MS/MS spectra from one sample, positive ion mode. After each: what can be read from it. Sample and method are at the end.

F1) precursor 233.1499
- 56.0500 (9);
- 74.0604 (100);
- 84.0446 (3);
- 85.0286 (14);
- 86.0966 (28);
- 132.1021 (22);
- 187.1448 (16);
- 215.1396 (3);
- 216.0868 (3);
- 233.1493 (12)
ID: Ion C10H21N2O4+, likely [M+H]+ of C10H20N2O4; structure open. Estimated probability 0.98. tR 35 s.
Possible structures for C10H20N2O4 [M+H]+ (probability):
0.30 Threonylleucine, CC(C)CC(NC(=O)C(N)C(C)O)C(=O)O
0.10 Thr-Ile, CCC(C)C(NC(=O)C(N)C(C)O)C(=O)O
0.60 not listed
Peaks:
m/z 56.0500 C3H6N+ (C7H15NO4 lost)
m/z 74.0604 C3H8NO+ (C7H13NO3 lost)
m/z 85.0286 C4H5O2+ (C6H16N2O2 lost)
m/z 86.0966 C5H12N+ (C5H9NO4 lost)
m/z 132.1021 C6H14NO2+ (C4H7NO2 lost)
m/z 187.1448 C9H19N2O2+ (CH2O2 lost)
m/z 233.1493 precursor

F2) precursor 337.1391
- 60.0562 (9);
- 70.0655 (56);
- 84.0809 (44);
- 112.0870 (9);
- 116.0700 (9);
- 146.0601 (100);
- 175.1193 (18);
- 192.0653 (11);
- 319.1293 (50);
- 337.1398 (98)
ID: Tentative composition C16H21N2O6+. This ion alone may not settle the call. Estimated probability 0.61. tR 31 s.
Peaks:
m/z 70.0655 C4H8N+
m/z 84.0809 C5H10N+
m/z 116.0700 C5H10NO2+
m/z 146.0601 C9H8NO+ (C7H13NO5 lost)
m/z 192.0653 C10H10NO3+ (C6H11NO3 lost)
m/z 319.1293 C16H19N2O5+ (H2O lost)
m/z 337.1398 precursor

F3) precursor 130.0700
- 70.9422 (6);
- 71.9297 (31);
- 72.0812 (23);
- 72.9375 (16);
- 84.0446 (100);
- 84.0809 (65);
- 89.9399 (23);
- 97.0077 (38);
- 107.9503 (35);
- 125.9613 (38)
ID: Fragments with one fitting formula: 84.0809 C5H10N+, 72.0812 C4H10N+. Often a marker: 84.0809 (lysine or pipecolate immonium); isomers are possible. No formula scored well. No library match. tR 49 s.

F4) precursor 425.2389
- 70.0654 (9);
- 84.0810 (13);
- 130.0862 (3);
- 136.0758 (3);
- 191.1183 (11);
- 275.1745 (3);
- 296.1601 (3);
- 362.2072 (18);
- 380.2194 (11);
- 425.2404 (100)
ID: Ion C20H33N4O6+, likely [M+H]+ of C20H32N4O6; structure open. Estimated probability 0.70. tR 30 s.
Peaks:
m/z 70.0654 C4H8N+
m/z 84.0810 C5H10N+
m/z 130.0862 C6H12NO2+
m/z 136.0758 C8H10NO+
m/z 191.1183 C11H15N2O+
m/z 275.1745 C16H23N2O2+ (C4H10N2O4 lost)
m/z 296.1601 C14H22N3O4+ (C6H11NO2 lost)
m/z 362.2072 C19H28N3O4+ (CH5NO2 lost)
m/z 380.2194 C19H30N3O5+ (CH3NO lost)
m/z 425.2404 precursor

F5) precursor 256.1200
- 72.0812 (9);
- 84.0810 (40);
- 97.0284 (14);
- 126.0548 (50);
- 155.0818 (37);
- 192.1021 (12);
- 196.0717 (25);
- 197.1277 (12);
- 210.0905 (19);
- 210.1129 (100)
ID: Fragments with one fitting formula: 84.0810 C5H10N+, 72.0812 C4H10N+. Often a marker: 84.0810 (lysine or pipecolate immonium); isomers are possible. No formula scored well. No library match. tR 33 s.

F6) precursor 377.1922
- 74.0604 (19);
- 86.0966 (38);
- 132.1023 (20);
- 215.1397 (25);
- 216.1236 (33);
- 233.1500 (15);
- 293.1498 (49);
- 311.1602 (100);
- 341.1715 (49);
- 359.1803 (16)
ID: Tentative composition C16H29N2O8+. Estimated probability 0.72. tR 32 s.
Peaks:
m/z 74.0604 C3H8NO+
m/z 86.0966 C5H12N+
m/z 132.1023 C6H14NO2+
m/z 215.1397 C10H19N2O3+ (C6H10O5 lost)
m/z 216.1236 C10H18NO4+ (C6H11NO4 lost)
m/z 233.1500 C10H21N2O4+ (C6H8O4 lost)
m/z 293.1498 C15H21N2O4+ (CH8O4 lost)
m/z 311.1602 C15H23N2O5+ (CH6O3 lost)
m/z 341.1715 C16H25N2O6+ (2 H2O lost)
m/z 359.1803 C16H27N2O7+ (H2O lost)

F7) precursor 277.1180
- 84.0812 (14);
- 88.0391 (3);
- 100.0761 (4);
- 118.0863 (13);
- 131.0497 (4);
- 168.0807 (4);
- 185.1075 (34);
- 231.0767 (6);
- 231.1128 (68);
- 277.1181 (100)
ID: Ion C14H17N2O4+, likely [M+H]+ of C14H16N2O4; structure open. A better scan would help confirm this. Estimated probability 0.83. tR 42 s.
Peaks:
m/z 84.0812 C5H10N+ (C9H7NO4 lost)
m/z 88.0391 C3H6NO2+ (C11H11NO2 lost)
m/z 100.0761 C5H10NO+ (C9H7NO3 lost)
m/z 118.0863 C5H12NO2+ (C9H5NO2 lost)
m/z 131.0497 C9H7O+ (C5H10N2O3 lost)
m/z 168.0807 C12H10N+ (C2H7NO4 lost)
m/z 185.1075 C12H13N2+ (C2H4O4 lost)
m/z 231.0767 C12H11N2O3+ (C2H6O lost)
m/z 231.1128 C13H15N2O2+ (CH2O2 lost)
m/z 277.1181 precursor

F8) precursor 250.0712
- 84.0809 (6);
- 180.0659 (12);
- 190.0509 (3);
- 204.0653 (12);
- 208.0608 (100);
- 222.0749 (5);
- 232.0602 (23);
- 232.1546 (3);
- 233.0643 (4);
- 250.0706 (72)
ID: Ion C12H12NO5+, likely [M+H]+ of C12H11NO5; structure open. Estimated probability 0.84. tR 35 s.
Peaks:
m/z 180.0659 C9H10NO3+ (C3H2O2 lost)
m/z 204.0653 C11H10NO3+ (CH2O2 lost)
m/z 208.0608 C10H10NO4+ (C2H2O lost)
m/z 232.0602 C12H10NO4+ (H2O lost)
m/z 250.0706 precursor

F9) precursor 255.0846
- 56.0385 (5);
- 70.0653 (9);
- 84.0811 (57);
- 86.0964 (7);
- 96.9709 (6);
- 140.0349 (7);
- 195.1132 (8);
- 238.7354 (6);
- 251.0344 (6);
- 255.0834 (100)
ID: Fragments with one fitting formula: 84.0811 C5H10N+, 70.0653 C4H8N+. Often a marker: 84.0811 (lysine or pipecolate immonium), 70.0653 (proline immonium); isomers are possible. No formula scored well. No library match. tR 41 s.

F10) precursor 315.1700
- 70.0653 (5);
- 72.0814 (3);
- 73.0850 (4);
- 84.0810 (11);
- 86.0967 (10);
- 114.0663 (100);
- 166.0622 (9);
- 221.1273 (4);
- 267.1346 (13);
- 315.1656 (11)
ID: Fragments with one fitting formula: 114.0663 C4H8N3O+, 86.0967 C5H12N+, 84.0810 C5H10N+. No formula scored well. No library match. tR 39 s.

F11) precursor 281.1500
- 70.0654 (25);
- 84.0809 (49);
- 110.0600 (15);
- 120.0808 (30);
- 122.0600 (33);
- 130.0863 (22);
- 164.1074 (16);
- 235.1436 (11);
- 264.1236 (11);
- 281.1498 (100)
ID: Tentative composition C14H21N2O4+. A better scan would help confirm this. Estimated probability 0.89. tR 30 s.
Peaks:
m/z 70.0654 C4H8N+
m/z 84.0809 C5H10N+ (C9H11NO4 lost)
m/z 110.0600 C6H8NO+ (C8H13NO3 lost)
m/z 120.0808 C8H10N+ (C6H11NO4 lost)
m/z 122.0600 C7H8NO+ (C7H13NO3 lost)
m/z 130.0863 C6H12NO2+ (C8H9NO2 lost)
m/z 164.1074 C10H14NO+ (C4H7NO3 lost)
m/z 235.1436 C13H19N2O2+ (CH2O2 lost)
m/z 264.1236 C14H18NO4+ (NH3 lost)
m/z 281.1498 precursor

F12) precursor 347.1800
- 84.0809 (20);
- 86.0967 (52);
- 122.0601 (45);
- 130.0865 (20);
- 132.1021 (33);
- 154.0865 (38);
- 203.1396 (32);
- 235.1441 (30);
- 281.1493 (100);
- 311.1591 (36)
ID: Tentative composition C15H27N2O7+. A better scan would help confirm this. Estimated probability 0.73. tR 34 s.
Peaks:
m/z 84.0809 C5H10N+
m/z 86.0967 C5H12N+
m/z 122.0601 C7H8NO+
m/z 130.0865 C6H12NO2+
m/z 132.1021 C6H14NO2+
m/z 154.0865 C8H12NO2+ (C7H15NO5 lost)
m/z 203.1396 C9H19N2O3+ (C6H8O4 lost)
m/z 235.1441 C13H19N2O2+ (C2H8O5 lost)
m/z 281.1493 C14H21N2O4+ (CH6O3 lost)
m/z 311.1591 C15H23N2O5+ (2 H2O lost)

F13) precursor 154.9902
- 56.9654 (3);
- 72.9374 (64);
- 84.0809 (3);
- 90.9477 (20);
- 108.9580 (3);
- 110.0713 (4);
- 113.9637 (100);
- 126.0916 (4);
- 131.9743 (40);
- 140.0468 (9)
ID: Likely inorganic or metal-containing ion. Estimated probability 0.80. tR 56 s.

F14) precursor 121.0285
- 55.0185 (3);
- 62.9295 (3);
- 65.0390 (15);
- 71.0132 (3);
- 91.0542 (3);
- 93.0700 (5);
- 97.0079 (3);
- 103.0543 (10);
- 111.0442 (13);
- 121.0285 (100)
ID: Ion formula C7H5O2+; adduct and structure open. tR 39 s.

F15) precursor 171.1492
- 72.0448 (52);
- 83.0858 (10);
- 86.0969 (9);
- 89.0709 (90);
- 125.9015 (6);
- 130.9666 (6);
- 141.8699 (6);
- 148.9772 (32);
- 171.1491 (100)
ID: Ion C9H19N2O+, likely [M+H]+ of C9H18N2O; structure open. Estimated probability 0.88. tR 49 s.
Possible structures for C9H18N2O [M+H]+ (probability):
0.27 3-Cyclohexyl-1,1-dimethylurea, CN(C)C(=O)NC1CCCCC1
0.73 not listed
Peaks:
m/z 72.0448 C3H6NO+ (C6H13N lost)
m/z 83.0858 C6H11+ (C3H8N2O lost)
m/z 86.0969 C5H12N+ (C4H7NO lost)
m/z 89.0709 C3H9N2O+ (C6H10 lost)
m/z 171.1491 precursor

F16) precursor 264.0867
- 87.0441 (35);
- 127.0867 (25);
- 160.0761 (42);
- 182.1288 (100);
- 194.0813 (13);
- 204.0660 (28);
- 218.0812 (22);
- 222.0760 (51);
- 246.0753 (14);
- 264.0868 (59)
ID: Tentative composition C13H14NO5+. This ion alone may not settle the call. Estimated probability 0.55. tR 41 s.
Peaks:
m/z 87.0441 C4H7O2+ (C9H7NO3 lost)
m/z 160.0761 C10H10NO+ (C3H4O4 lost)
m/z 194.0813 C10H12NO3+ (C3H2O2 lost)
m/z 204.0660 C11H10NO3+ (C2H4O2 lost)
m/z 218.0812 C12H12NO3+ (CH2O2 lost)
m/z 222.0760 C11H12NO4+ (C2H2O lost)
m/z 246.0753 C13H12NO4+ (H2O lost)
m/z 264.0868 precursor

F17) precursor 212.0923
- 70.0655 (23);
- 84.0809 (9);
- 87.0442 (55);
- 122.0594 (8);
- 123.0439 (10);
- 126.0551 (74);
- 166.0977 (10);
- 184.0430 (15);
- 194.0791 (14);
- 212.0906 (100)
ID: Ion C10H14NO4+, likely [M+H]+ of C10H13NO4; structure open. Estimated probability 0.83. tR 29 s.
Peaks:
m/z 70.0655 C4H8N+ (C6H6O4 lost)
m/z 84.0809 C5H10N+ (C5H4O4 lost)
m/z 87.0442 C4H7O2+ (C6H7NO2 lost)
m/z 122.0594 C7H8NO+ (C3H6O3 lost)
m/z 123.0439 C7H7O2+ (C3H7NO2 lost)
m/z 126.0551 C6H8NO2+ (C4H6O2 lost)
m/z 212.0906 precursor

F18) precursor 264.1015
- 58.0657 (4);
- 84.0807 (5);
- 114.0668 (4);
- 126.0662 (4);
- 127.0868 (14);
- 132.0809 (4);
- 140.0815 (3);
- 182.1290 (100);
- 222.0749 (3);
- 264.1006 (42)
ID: Fragments with one fitting formula: 127.0868 C6H11N2O+. Tentative formulas, best first: C9H18N3O4S+ (86% of fragment height). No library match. tR 38 s.

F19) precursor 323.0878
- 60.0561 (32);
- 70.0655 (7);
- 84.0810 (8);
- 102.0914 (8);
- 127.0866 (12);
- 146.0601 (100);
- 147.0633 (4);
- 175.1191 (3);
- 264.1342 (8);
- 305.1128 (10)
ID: Fragments with one fitting formula: 127.0866 C6H11N2O+, 102.0914 C5H12NO+, 84.0810 C5H10N+, 70.0655 C4H8N+. No formula scored well. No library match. tR 28 s.

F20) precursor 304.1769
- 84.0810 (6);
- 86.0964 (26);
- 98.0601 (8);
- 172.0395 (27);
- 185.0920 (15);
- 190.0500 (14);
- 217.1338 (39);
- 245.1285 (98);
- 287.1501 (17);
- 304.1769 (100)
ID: Likely N=C(N)NCCCC1NC(=O)C(Cc2ccccc2)NC1=O or a close isomer (C15H21N5O2, [M+H]+). Estimated probability 0.72. tR 45 s.
Possible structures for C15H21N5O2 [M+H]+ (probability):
0.72 N=C(N)NCCCC1NC(=O)C(Cc2ccccc2)NC1=O
0.28 not listed
Peaks:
m/z 84.0810 C5H10N+
m/z 86.0964 C5H12N+
m/z 98.0601 C5H8NO+
m/z 172.0395 C10H6NO2+ (C5H16N4 lost)
m/z 217.1338 C13H17N2O+ (C2H5N3O lost)
m/z 245.1285 C14H17N2O2+ (CH5N3 lost)
m/z 287.1501 C15H19N4O2+ (NH3 lost)
m/z 304.1769 precursor

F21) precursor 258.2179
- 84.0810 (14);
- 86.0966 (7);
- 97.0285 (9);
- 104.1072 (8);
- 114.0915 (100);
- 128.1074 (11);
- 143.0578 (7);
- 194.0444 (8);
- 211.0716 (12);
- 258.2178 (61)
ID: Ion C13H28N3O2+, likely [M+H]+ of C13H27N3O2; structure open. A better scan would help confirm this. Estimated probability 0.75. tR 31 s.
Possible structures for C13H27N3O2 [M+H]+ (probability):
0.10 CCCC(=O)NCCCCNCCCNC(C)=O (in silico)
0.05 CCCC(=O)NCCCNCCCCNC(C)=O (in silico)
0.85 not listed
Peaks:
m/z 84.0810 C5H10N+ (C8H18N2O2 lost)
m/z 86.0966 C5H12N+ (C8H16N2O2 lost)
m/z 97.0285 C5H5O2+ (C8H23N3 lost)
m/z 104.1072 C5H14NO+ (C8H14N2O lost)
m/z 114.0915 C6H12NO+ (C7H16N2O lost)
m/z 128.1074 C7H14NO+ (C6H14N2O lost)
m/z 258.2178 precursor

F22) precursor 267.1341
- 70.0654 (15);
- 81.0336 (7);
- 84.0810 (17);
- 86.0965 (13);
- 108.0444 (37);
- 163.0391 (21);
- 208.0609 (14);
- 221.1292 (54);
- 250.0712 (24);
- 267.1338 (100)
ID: Tentative composition C13H19N2O4+. A better scan would help confirm this. Estimated probability 0.79. tR 34 s.
Peaks:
m/z 70.0654 C4H8N+ (C9H11NO4 lost)
m/z 81.0336 C5H5O+ (C8H14N2O3 lost)
m/z 84.0810 C5H10N+ (C8H9NO4 lost)
m/z 86.0965 C5H12N+ (C8H7NO4 lost)
m/z 108.0444 C6H6NO+ (C7H13NO3 lost)
m/z 163.0391 C9H7O3+ (C4H12N2O lost)
m/z 208.0609 C10H10NO4+ (C3H9N lost)
m/z 221.1292 C12H17N2O2+ (CH2O2 lost)
m/z 267.1338 precursor

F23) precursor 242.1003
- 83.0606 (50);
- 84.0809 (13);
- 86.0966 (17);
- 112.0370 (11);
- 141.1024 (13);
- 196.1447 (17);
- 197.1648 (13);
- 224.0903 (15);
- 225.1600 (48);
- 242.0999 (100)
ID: Ion formula C9H17NNaO5+; adduct and structure open. tR 33 s.

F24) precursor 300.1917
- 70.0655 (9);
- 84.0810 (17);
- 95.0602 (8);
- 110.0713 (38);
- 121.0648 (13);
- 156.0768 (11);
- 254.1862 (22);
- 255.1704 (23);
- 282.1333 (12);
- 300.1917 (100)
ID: Tentative composition C14H26N3O4+. Estimated probability 0.74. tR 28 s.
Peaks:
m/z 70.0655 C4H8N+
m/z 84.0810 C5H10N+
m/z 95.0602 C5H7N2+
m/z 110.0713 C5H8N3+ (C9H18O4 lost)
m/z 121.0648 C8H9O+ (C6H17N3O3 lost)
m/z 156.0768 C6H10N3O2+ (C8H16O2 lost)
m/z 254.1862 C13H24N3O2+ (CH2O2 lost)
m/z 255.1704 C13H23N2O3+ (CH3NO lost)
m/z 300.1917 precursor

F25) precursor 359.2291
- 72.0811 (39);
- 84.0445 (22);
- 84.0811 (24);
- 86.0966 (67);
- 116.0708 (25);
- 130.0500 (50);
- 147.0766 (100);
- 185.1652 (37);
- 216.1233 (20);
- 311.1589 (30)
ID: Ion C16H31N4O5+, likely [M+H]+ of C16H30N4O5; structure open. A better scan would help confirm this. Estimated probability 0.89. tR 33 s.
Peaks:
m/z 72.0811 C4H10N+
m/z 84.0445 C4H6NO+
m/z 84.0811 C5H10N+
m/z 86.0966 C5H12N+
m/z 116.0708 C5H10NO2+
m/z 130.0500 C5H8NO3+
m/z 147.0766 C5H11N2O3+
m/z 185.1652 C10H21N2O+ (C6H10N2O4 lost)
m/z 216.1233 C10H18NO4+ (C6H13N3O lost)

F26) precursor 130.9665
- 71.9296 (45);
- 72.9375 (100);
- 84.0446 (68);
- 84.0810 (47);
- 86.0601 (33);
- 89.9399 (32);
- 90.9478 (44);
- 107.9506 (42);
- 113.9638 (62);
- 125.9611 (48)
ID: Likely inorganic or metal-containing ion. Estimated probability 0.80. tR 44 s.

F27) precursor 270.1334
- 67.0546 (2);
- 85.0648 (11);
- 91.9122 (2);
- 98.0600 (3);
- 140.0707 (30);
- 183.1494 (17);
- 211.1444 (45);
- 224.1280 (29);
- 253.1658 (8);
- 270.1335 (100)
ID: Ion C13H20NO5+, likely [M+H]+ of C13H19NO5; structure open. A better scan would help confirm this. Estimated probability 0.87. tR 53 s.
Peaks:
m/z 85.0648 C5H9O+ (C8H11NO4 lost)
m/z 98.0600 C5H8NO+ (C8H12O4 lost)
m/z 140.0707 C7H10NO2+ (C6H10O3 lost)
m/z 224.1280 C12H18NO3+ (CH2O2 lost)
m/z 270.1335 precursor

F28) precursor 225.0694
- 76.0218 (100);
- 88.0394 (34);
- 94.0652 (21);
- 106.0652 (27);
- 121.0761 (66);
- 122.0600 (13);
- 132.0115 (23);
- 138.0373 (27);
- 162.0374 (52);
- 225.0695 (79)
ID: Tentative formulas, best first: C10H13N2O2S+ (95% of fragment height). Top candidate: [M+H]+ of C10H12N2O2S. If C10H13N2O2S+: assigned ions: 162.0374 C9H8NS+, 138.0373 C7H8NS+, 132.0115 C4H6NO2S+, 122.0600 C7H8NO+, 121.0761 C7H9N2+, 106.0652 C7H8N+, 94.0652 C6H8N+, 88.0394 C3H6NO2+, 76.0218 C2H6NS+. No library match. tR 49 s.

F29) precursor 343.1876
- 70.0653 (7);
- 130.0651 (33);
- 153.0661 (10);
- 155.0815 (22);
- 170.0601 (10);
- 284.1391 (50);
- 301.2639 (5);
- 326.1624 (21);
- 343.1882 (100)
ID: [M+H]+ of C17H22N6O2; a weak lead is NC(N)=NCCCC1NC(=O)C(Cc2c[nH]c3ccccc23)NC1=O or something close to it. Likely class: Indoles and derivatives. Estimated probability 0.56. tR 60 s.
Possible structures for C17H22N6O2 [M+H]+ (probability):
0.56 NC(N)=NCCCC1NC(=O)C(Cc2c[nH]c3ccccc23)NC1=O
0.44 not listed
Peaks:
m/z 70.0653 C4H8N+
m/z 130.0651 C9H8N+
m/z 153.0661 C7H9N2O2+ (C10H14N4 lost)
m/z 155.0815 C7H11N2O2+ (C10H12N4 lost)
m/z 170.0601 C11H8NO+ (C6H15N5O lost)
m/z 284.1391 C16H18N3O2+ (CH5N3 lost)
m/z 326.1624 C17H20N5O2+ (NH3 lost)
m/z 343.1882 precursor

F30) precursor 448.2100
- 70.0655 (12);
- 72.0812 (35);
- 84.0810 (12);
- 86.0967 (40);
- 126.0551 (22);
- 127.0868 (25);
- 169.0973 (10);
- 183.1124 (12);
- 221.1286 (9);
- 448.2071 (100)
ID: Tentative composition C18H31N4O9+. What was isolated is the M+1 isotope of that ion. Estimated probability 0.60. tR 34 s.

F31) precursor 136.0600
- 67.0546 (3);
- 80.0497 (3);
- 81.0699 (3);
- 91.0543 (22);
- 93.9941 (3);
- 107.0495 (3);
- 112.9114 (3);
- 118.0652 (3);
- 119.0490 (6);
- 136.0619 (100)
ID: Tentative composition C5H6N5+. tR 54 s.

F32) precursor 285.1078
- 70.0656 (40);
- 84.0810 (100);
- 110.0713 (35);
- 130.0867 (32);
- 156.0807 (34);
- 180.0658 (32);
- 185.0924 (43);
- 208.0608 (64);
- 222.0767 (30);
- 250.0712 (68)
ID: Tentative composition C12H17N2O6+. Estimated probability 0.87. tR 34 s.
Peaks:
m/z 70.0656 C4H8N+
m/z 84.0810 C5H10N+
m/z 130.0867 C6H12NO2+ (C6H5NO4 lost)
m/z 156.0807 C11H10N+ (CH7NO6 lost)
m/z 180.0658 C9H10NO3+ (C3H7NO3 lost)
m/z 185.0924 C8H13N2O3+ (C4H4O3 lost)
m/z 208.0608 C10H10NO4+ (C2H7NO2 lost)
m/z 222.0767 C11H12NO4+ (CH5NO2 lost)
m/z 250.0712 C12H12NO5+ (H2O + NH3 lost)

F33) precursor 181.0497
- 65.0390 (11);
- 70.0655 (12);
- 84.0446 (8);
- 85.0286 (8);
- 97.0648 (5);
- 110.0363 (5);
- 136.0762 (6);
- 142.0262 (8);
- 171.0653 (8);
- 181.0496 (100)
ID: Fragments with one fitting formula: 85.0286 C4H5O2+, 65.0390 C5H5+. No formula scored well. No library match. tR 35 s.

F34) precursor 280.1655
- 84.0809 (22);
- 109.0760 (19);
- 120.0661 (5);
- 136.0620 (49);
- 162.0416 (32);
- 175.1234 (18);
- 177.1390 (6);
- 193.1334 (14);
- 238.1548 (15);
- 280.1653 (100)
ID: Ion C14H22N3O3+, likely [M+H]+ of C14H21N3O3; structure open. A better scan would help confirm this. Estimated probability 0.79. tR 54 s.
Peaks:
m/z 84.0809 C5H10N+ (C9H12N2O3 lost)
m/z 109.0760 C6H9N2+ (C8H13NO3 lost)
m/z 120.0661 C4H10NO3+ (C10H12N2 lost)
m/z 162.0416 C8H6N2O2+•
m/z 175.1234 C11H15N2+ (C3H7NO3 lost)
m/z 177.1390 C11H17N2+ (C3H5NO3 lost)
m/z 193.1334 C11H17N2O+ (C3H5NO2 lost)
m/z 238.1548 C12H20N3O2+ (C2H2O lost)
m/z 280.1653 precursor

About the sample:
Organism or sample type: Mus musculus
Acquired on: Q Exactive
Sample: social defeat: SD; setting: normal light:dark cycle; treatment: heat-killed Mycobacterium vaccae immunization (vs vehicle); time: day 62; material: feces; method: C18 reverse phase, positive mode, Q Exactive; latitude and longitude as deposited: 40.10 N, 107.25 W; strain: C57BL/6N
Dataset: ONR Primary - Stool
Keywords: GNPS, stool, sleep, metabolomics
MassIVE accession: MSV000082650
